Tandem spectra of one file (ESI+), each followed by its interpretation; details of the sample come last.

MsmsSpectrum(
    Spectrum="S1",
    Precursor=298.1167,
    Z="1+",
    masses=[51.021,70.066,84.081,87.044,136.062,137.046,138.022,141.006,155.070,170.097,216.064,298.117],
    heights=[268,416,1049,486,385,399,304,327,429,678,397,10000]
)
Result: Tentative composition C14H17N3NaO3+. Confidence 0.65. RT 1.2 min.
Annotated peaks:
70.066: C4H8N+
84.081: C5H10N+
87.044: C4H7O2+
155.070: C8H11O3+
170.097: C12H12N+
216.064: C10H11NNaO3+
298.117: precursor

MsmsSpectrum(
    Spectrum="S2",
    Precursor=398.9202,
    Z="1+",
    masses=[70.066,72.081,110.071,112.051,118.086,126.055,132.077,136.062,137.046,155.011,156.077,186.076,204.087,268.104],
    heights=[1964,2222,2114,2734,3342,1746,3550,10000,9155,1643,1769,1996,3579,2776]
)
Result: Fragments with one fitting formula: 156.077 C6H10N3O2+, 137.046 C5H5N4O+, 136.062 C5H6N5+, 126.055 C6H8NO2+, 118.086 C5H12NO2+, 112.051 C4H6N3O+, 110.071 C5H8N3+, 72.081 C4H10N+, 70.066 C4H8N+. RT 0.2 min.

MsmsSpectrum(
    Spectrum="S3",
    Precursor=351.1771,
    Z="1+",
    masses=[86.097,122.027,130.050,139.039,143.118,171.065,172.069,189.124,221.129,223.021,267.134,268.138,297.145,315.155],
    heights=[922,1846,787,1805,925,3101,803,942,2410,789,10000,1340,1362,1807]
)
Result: Tentative composition C14H27N2O8+. Confidence 0.69. RT 0.6 min.
Annotated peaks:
86.097: C5H12N+
130.050: C5H8NO3+
139.039: C7H7O3+
143.118: C7H15N2O+
171.065: C8H11O4+
189.124: C8H17N2O3+
221.129: C12H17N2O2+
267.134: C13H19N2O4+
297.145: C14H21N2O5+
315.155: C14H23N2O6+

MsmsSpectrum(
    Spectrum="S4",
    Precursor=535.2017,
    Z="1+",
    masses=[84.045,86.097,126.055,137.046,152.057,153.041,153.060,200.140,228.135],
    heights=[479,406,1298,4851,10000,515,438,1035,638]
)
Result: Tentative composition C22H32N4NaO10+. Another ion of the same compound would help confirm this. RT 0.4 min.

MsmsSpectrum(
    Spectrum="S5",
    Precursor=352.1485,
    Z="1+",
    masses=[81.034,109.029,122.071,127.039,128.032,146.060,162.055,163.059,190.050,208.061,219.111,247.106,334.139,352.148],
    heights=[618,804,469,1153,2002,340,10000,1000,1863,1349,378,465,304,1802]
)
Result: C14H23N3NaO6+; most likely C14H23N3O6 as [M+Na]+. No structure assigned. Another ion of the same compound would help confirm this. Confidence 0.88. RT 1.2 min.
Annotated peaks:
81.034: C5H5O+
109.029: C6H5O2+
122.071: C6H8N3+
127.039: C6H7O3+
128.032: C3H7NNaO3+
162.055: C9H8NO2+
190.050: C10H8NO3+
208.061: C10H10NO4+
247.106: C11H16N2NaO3+
352.148: precursor

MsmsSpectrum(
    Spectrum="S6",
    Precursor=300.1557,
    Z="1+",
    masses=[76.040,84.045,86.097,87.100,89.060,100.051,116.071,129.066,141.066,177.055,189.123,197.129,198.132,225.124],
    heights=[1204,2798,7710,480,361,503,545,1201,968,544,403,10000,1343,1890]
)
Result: C13H22N3O5+; most likely C13H21N3O5 as [M+H]+. No structure assigned. Confidence 0.79. RT 1.9 min.
Annotated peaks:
76.040: C2H6NO2+
84.045: C4H6NO+
86.097: C5H12N+
100.051: C3H6N3O+
116.071: C5H10NO2+
129.066: C5H9N2O2+
141.066: C6H9N2O2+
177.055: C10H9O3+
189.123: C8H17N2O3+
197.129: C10H17N2O2+
225.124: C11H17N2O3+

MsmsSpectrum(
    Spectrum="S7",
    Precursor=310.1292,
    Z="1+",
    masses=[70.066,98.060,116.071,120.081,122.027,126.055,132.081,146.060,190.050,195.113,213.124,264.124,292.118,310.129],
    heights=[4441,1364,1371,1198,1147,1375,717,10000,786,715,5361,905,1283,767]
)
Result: Tentative composition C15H20NO6+. Confidence 0.80. RT 0.5 min.
Annotated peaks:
70.066: C4H8N+
98.060: C5H8NO+
116.071: C5H10NO2+
120.081: C8H10N+
126.055: C6H8NO2+
132.081: C9H10N+
146.060: C9H8NO+
190.050: C10H8NO3+
264.124: C14H18NO4+
292.118: C15H18NO5+
310.129: precursor

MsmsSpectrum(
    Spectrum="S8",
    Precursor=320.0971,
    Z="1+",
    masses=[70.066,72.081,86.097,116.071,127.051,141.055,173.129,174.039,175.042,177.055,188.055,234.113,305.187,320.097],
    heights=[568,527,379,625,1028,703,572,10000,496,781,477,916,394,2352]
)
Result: Tentative composition C11H15N5NaO5+. Confidence 0.55. RT 0.5 min.
Ranked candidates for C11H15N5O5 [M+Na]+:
2-O-Methylguanosine, COC1C(O)C(CO)OC1n1cnc2c(=O)[nH]c(N)nc21: 0.23
something else: 0.77
Annotated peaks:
70.066: C4H8N+
72.081: C4H10N+
116.071: C5H10NO2+
127.051: C5H7N2O2+
141.055: C7H9O3+
174.039: C5H5N5NaO+
188.055: C6H7N5NaO+
320.097: precursor

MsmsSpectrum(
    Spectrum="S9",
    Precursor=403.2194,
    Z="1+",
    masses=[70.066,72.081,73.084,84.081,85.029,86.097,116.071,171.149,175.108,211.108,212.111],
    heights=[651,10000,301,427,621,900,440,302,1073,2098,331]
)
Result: Tentative composition C17H31N4O7+. This spectrum alone may not be enough to confirm it. Confidence 0.66. RT 2.0 min.
Annotated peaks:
70.066: C4H8N+
72.081: C4H10N+
84.081: C5H10N+
85.029: C4H5O2+
86.097: C5H12N+
116.071: C5H10NO2+
175.108: C7H15N2O3+
211.108: C10H15N2O3+

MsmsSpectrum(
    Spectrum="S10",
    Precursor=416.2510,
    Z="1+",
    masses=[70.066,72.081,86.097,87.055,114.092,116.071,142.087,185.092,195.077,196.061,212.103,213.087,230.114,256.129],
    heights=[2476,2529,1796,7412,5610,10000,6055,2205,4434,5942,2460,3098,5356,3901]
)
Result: Tentative composition C18H34N5O6+. Confidence 0.58. RT 1.9 min.
Annotated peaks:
70.066: C4H8N+
72.081: C4H10N+
86.097: C5H12N+
87.055: C3H7N2O+
114.092: C6H12NO+
116.071: C5H10NO2+
142.087: C7H12NO2+
185.092: C8H13N2O3+
195.077: C9H11N2O3+
196.061: C9H10NO4+
212.103: C9H14N3O3+
213.087: C9H13N2O4+
230.114: C9H16N3O4+
256.129: C11H18N3O4+

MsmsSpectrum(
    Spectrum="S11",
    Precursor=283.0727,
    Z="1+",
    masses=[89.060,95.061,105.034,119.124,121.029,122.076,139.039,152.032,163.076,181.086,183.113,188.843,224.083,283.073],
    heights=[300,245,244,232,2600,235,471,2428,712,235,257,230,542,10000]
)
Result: Likely PyroGlu-Met, CSCCC(NC(=O)C1CCC(=O)N1)C(=O)O or a close isomer (C10H16N2O4S, [M+Na]+). Likely class: Carboxylic acids and derivatives. Another ion of the same compound would help confirm this. Confidence 0.73. RT 1.1 min.
Annotated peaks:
89.060: C4H9O2+
95.061: C5H7N2+
105.034: C7H5O+
121.029: C7H5O2+
139.039: C7H7O3+
152.032: C5H7NNaO3+
181.086: C10H13O3+
183.113: C9H15N2O2+
283.073: precursor

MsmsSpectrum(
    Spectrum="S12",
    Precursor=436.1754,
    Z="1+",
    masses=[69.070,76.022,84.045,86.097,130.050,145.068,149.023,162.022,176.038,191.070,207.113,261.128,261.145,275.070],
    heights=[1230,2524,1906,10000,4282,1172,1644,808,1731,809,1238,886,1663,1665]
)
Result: Tentative composition C17H30N3O8S+. Confidence 0.88. RT 1.8 min.
Annotated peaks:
69.070: C5H9+
76.022: C2H6NS+
84.045: C4H6NO+
86.097: C5H12N+
130.050: C5H8NO3+
145.068: C7H13OS+
149.023: C8H5O3+
162.022: C5H8NO3S+
176.038: C6H10NO3S+
191.070: C11H11O3+
207.113: C11H15N2O2+
261.128: C11H21N2O3S+
261.145: C11H21N2O5+
275.070: C10H15N2O5S+

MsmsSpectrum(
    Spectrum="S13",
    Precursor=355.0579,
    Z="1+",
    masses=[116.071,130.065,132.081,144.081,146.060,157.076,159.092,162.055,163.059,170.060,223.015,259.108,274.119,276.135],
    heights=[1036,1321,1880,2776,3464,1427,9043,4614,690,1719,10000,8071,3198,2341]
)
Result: Neutral losses: C5H8O4 to 223.015. Fragments with one fitting formula: 159.092 C10H11N2+, 157.076 C10H9N2+, 144.081 C10H10N+, 132.081 C9H10N+, 130.065 C9H8N+, 116.071 C5H10NO2+. RT 1.1 min.

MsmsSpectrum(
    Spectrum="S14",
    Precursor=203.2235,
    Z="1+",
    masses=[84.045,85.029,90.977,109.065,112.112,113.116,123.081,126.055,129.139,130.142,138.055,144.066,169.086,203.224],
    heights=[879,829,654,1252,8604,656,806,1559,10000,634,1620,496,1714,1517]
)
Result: Likely Spermine, NCCCNCCCCNCCCN or a close isomer (C10H26N4, [M+H]+). Much of the strong signal is not assigned to this ion. RT 0.9 min.

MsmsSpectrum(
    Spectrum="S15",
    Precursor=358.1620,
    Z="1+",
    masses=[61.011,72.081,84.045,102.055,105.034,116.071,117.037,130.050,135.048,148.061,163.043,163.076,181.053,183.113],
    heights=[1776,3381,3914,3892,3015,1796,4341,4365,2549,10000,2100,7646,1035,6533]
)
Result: Fragments with one fitting formula: 148.061 C5H10NO4+, 130.050 C5H8NO3+, 116.071 C5H10NO2+, 102.055 C4H8NO2+, 84.045 C4H6NO+, 72.081 C4H10N+. RT 0.8 min.

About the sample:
Species: Mus musculus
Acquired on: Q Exactive
Material: feces
Method: C18 positive mode DDA Q Exactive
Study: Maternal Infant Mouse Antibiotics
MassIVE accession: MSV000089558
